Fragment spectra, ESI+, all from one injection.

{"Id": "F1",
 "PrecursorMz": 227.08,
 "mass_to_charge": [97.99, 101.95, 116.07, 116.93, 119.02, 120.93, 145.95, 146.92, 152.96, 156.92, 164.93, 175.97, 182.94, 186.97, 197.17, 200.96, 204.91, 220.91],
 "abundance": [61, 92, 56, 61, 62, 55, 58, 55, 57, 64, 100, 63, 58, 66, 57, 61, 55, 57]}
Ion formula probably C11H12N2NaO2+. Another ion of the same compound would help confirm this. Observed at 1.4 min.

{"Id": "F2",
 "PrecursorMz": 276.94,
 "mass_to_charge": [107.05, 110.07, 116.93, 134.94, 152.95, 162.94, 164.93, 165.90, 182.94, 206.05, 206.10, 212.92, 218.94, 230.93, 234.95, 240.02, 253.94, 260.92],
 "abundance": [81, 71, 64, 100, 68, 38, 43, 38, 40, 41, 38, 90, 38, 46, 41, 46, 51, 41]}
Reads as inorganic or metal-containing ion. Estimated probability 0.65. Observed at 1.2 min.

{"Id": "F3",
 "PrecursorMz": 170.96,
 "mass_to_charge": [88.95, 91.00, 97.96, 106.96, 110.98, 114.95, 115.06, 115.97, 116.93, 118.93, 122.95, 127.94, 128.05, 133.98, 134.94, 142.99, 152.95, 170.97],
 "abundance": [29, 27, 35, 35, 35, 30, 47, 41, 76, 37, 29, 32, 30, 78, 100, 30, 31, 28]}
Reads as inorganic or metal-containing ion. Estimated probability 0.65. Observed at 1.5 min.

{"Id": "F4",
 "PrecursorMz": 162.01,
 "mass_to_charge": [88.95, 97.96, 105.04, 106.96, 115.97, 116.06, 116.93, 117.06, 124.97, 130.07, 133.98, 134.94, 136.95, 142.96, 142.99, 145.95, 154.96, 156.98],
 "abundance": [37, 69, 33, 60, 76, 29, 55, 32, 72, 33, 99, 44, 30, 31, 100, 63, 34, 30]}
Reads as inorganic or metal-containing ion. Estimated probability 0.80. Observed at 1.4 min.

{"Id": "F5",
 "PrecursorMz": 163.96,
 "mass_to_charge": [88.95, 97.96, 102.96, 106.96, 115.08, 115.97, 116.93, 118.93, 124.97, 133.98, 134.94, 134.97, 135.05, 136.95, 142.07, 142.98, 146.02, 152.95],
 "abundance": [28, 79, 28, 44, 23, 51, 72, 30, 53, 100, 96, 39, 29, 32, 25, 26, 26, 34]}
Reads as inorganic or metal-containing ion. Estimated probability 0.65. Observed at 1.5 min.

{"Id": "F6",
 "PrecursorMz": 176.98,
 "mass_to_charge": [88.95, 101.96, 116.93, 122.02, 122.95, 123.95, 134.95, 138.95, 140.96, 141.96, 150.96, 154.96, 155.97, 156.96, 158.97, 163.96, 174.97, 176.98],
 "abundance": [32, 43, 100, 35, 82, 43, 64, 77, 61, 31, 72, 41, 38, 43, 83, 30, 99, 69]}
Reads as inorganic or metal-containing ion. Estimated probability 0.65. Observed at 1.4 min.

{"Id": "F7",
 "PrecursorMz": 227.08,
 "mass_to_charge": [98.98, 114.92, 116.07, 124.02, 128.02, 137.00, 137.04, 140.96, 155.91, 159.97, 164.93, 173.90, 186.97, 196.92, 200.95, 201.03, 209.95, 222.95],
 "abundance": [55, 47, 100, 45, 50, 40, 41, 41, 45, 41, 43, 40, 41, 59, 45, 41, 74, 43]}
Ion formula probably C11H12N2NaO2+. Another ion of the same compound would help confirm this. Observed at 1.4 min.

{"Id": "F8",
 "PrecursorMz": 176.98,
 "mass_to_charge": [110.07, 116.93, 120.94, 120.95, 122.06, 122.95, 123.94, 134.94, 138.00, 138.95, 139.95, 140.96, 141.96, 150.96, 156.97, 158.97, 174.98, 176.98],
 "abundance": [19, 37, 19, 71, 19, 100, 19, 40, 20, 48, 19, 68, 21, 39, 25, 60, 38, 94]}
Reads as inorganic or metal-containing ion. Estimated probability 0.65. Observed at 1.3 min.

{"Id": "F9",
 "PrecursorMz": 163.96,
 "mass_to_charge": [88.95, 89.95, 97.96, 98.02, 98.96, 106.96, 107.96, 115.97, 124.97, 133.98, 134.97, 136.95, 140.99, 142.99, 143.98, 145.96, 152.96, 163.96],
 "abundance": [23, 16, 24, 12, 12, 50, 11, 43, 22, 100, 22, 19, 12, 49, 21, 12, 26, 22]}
Reads as inorganic or metal-containing ion. Estimated probability 0.80. Observed at 1.2 min.

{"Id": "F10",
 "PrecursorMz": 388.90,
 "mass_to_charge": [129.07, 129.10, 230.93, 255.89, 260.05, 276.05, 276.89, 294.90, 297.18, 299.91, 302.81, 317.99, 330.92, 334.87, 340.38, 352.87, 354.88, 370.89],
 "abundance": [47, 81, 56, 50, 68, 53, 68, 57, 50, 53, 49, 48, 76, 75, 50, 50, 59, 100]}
Reads as inorganic or metal-containing ion. Estimated probability 0.65. Observed at 1.4 min.

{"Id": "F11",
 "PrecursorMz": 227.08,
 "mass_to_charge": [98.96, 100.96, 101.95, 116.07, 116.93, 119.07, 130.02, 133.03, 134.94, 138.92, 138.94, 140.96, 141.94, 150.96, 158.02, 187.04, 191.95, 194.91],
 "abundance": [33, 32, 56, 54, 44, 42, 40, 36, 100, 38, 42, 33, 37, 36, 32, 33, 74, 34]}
Ion formula probably C11H12N2NaO2+. Another ion of the same compound would help confirm this. Observed at 1.5 min.

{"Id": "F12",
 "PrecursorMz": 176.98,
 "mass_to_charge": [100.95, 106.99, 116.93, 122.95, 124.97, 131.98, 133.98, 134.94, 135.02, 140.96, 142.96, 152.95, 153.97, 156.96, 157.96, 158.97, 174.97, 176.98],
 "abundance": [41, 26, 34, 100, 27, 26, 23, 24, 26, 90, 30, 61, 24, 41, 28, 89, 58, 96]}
Reads as inorganic or metal-containing ion. Estimated probability 0.65. Observed at 1.4 min.

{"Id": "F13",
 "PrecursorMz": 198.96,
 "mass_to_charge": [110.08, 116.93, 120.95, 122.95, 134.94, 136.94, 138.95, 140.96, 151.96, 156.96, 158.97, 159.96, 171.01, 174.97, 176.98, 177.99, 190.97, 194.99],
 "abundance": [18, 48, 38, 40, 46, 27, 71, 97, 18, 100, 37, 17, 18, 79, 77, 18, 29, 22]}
Reads as inorganic or metal-containing ion. Estimated probability 0.80. Observed at 1.1 min.

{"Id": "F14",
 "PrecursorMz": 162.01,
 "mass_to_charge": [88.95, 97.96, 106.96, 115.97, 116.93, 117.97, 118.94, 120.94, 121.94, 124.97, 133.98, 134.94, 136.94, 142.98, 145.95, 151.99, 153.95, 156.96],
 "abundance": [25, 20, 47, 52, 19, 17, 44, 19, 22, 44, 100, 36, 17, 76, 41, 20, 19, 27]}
Reads as inorganic or metal-containing ion. Estimated probability 0.80. Observed at 1.1 min.

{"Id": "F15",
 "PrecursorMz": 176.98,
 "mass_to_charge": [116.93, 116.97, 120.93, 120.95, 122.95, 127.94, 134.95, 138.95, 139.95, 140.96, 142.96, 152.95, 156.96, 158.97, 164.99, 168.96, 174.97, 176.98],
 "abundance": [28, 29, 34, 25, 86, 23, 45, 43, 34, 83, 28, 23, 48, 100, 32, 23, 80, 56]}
Reads as inorganic or metal-containing ion. Estimated probability 0.80. Observed at 1.5 min.

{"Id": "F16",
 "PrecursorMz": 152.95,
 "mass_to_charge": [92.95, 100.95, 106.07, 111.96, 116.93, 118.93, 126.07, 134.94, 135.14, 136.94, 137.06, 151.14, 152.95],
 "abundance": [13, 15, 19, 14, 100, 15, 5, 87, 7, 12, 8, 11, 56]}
Reads as inorganic or metal-containing ion. Estimated probability 0.80. Observed at 1.1 min.

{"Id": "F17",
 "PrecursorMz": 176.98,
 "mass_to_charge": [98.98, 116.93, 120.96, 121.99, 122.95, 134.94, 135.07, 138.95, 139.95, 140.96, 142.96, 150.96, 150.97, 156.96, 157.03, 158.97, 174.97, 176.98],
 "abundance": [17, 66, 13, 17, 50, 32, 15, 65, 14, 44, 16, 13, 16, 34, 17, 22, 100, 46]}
Reads as inorganic or metal-containing ion. Estimated probability 0.65. Observed at 1.3 min.

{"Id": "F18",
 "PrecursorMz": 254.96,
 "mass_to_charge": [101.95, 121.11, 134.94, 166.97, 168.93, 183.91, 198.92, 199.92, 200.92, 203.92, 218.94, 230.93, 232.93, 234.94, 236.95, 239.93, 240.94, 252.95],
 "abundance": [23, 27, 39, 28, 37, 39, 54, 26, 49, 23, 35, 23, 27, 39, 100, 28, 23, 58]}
Reads as inorganic or metal-containing ion. Estimated probability 0.65. Observed at 1.5 min.

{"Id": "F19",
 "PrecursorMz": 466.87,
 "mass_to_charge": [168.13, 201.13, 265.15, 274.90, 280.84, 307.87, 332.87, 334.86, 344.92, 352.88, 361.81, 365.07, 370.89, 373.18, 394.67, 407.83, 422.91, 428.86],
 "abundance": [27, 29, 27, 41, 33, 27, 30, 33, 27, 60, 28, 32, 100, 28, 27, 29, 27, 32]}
Reads as inorganic or metal-containing ion. Estimated probability 0.65. Observed at 1.3 min.

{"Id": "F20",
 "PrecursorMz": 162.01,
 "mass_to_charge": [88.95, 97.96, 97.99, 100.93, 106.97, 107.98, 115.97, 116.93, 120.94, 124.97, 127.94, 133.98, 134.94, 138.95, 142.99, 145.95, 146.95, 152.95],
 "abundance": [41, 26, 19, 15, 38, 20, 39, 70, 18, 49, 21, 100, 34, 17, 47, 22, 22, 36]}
Reads as inorganic or metal-containing ion. Estimated probability 0.80. Observed at 1.1 min.

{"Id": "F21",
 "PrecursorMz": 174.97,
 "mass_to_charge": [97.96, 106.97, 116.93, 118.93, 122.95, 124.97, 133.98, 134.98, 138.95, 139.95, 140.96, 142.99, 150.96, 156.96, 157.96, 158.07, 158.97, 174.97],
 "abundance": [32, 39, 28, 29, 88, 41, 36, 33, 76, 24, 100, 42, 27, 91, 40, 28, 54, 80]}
Reads as inorganic or metal-containing ion. Estimated probability 0.65. Observed at 1.2 min.

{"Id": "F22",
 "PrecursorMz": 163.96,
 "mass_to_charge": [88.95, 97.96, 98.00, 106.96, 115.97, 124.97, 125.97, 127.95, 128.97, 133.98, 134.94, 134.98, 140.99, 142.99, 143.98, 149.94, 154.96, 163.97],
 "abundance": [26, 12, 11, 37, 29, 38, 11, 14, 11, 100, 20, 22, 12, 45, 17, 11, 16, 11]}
Reads as inorganic or metal-containing ion. Estimated probability 0.80. Observed at 1.1 min.

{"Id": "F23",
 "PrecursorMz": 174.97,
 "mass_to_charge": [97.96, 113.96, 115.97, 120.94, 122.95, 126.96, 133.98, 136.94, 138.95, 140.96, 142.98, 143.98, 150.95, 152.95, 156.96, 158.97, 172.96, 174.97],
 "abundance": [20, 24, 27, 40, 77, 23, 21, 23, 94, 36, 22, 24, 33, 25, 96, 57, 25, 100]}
Reads as inorganic or metal-containing ion. Estimated probability 0.65. Observed at 1.5 min.

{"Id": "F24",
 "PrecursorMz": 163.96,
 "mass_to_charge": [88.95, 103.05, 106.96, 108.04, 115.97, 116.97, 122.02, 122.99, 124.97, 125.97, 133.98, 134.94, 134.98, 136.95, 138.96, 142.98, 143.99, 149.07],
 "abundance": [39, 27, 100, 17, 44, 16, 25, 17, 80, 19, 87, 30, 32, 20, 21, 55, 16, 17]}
Reads as inorganic or metal-containing ion. Estimated probability 0.80. Observed at 1.0 min.

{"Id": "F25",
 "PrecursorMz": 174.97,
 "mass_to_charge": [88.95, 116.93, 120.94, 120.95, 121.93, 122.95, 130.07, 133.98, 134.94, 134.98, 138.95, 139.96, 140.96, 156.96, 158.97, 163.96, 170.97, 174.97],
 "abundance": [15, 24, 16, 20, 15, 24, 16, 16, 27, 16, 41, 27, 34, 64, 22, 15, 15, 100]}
Reads as inorganic or metal-containing ion. Estimated probability 0.65. Observed at 1.4 min.

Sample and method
Organism or sample type: Homo sapiens
Mass spectrometer: maXis
This injection: method: maXis qTOF, positive mode; clinical group: cystic fibrosis; material: sputum; extract: ethyl acetate then methanol
Dataset: 4y longitudinal
